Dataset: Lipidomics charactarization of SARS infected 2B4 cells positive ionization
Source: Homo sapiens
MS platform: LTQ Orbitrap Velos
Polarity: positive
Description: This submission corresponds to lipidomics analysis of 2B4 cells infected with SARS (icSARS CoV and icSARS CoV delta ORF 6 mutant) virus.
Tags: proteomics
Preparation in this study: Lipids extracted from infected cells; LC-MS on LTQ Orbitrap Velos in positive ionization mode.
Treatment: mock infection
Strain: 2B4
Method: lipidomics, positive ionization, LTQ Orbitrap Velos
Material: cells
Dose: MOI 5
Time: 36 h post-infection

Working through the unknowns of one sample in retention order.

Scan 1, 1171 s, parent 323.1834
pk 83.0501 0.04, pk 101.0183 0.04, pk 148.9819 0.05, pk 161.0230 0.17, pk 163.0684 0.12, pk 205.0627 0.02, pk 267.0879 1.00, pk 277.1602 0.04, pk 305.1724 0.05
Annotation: Ion formula probably C18H27O5+. A better scan would help confirm this. Much of the strong signal is not assigned to this ion.

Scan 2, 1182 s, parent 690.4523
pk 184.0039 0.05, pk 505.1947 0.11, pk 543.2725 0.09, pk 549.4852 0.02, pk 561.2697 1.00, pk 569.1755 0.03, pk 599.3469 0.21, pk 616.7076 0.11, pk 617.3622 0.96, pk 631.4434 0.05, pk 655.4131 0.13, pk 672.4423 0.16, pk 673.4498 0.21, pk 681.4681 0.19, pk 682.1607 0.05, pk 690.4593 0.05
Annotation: Neutral losses: H2O to 672.4423, H2O + NH3 to 655.4131.

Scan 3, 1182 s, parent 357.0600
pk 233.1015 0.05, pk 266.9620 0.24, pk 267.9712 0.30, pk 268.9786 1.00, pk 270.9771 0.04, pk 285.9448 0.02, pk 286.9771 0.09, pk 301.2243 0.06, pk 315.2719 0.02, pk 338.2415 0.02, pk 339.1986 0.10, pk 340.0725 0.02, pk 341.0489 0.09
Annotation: Reads as inorganic or metal-containing ion. Estimated probability 0.80.

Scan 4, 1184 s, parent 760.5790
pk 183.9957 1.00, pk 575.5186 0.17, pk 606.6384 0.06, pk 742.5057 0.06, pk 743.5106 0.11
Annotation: Ion formula probably C42H83NO8P+. A better scan would help confirm this.

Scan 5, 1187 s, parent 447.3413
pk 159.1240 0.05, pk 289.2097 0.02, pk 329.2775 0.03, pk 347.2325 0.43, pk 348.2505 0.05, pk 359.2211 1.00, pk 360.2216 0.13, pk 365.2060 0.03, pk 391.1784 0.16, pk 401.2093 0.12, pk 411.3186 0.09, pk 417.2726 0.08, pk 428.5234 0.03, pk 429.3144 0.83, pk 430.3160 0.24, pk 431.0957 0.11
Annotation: Ion formula probably C26H48NaO4+. A better scan would help confirm this. Much of the strong signal is not assigned to this ion.

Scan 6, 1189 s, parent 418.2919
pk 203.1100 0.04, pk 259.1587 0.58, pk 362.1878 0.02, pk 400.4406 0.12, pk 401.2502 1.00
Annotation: Ion formula probably C25H40NO4+. A better scan would help confirm this. Much of the strong signal is not assigned to this ion.

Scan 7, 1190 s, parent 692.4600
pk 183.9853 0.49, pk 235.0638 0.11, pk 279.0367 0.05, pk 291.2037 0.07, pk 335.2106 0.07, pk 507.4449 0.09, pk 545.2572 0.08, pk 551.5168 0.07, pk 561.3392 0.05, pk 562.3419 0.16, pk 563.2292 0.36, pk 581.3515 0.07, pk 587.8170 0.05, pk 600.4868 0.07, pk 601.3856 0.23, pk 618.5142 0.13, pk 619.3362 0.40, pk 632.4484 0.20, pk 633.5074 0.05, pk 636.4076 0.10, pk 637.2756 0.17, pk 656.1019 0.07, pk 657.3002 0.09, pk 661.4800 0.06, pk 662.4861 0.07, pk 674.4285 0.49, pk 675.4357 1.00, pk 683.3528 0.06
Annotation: Ion formula probably C41H62N3O6+. A better scan would help confirm this. Estimated probability 0.79.
Peak assignments: 291.2037 C17H27N2O2+; 335.2106 C22H27N2O+; 562.3419 C39H46O3+•; 601.3856 C39H53O5+; 632.4484 C40H60N2O4+•; 674.4285 C41H58N2O6+•; 675.4357 C41H59N2O6+

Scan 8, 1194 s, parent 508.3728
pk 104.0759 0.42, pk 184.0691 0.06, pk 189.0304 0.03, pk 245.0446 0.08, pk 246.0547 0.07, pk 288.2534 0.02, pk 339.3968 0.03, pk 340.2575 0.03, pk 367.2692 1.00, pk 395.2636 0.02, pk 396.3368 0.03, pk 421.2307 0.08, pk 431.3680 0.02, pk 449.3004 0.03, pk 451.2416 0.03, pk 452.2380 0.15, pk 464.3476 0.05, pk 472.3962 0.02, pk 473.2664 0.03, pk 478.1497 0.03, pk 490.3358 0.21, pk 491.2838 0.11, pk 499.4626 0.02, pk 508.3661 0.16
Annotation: Ion formula probably C26H55NO6P+. Much of the strong signal is not assigned to this ion.
